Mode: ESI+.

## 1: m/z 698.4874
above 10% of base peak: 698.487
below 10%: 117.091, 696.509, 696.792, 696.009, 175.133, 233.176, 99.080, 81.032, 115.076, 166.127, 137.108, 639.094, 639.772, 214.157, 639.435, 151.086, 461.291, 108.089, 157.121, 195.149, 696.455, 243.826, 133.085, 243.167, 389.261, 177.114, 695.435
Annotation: Small ions: 117.091 C6H13O2+, 115.076 C6H11O2+. No confident formula. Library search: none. It comes off at 536 s.
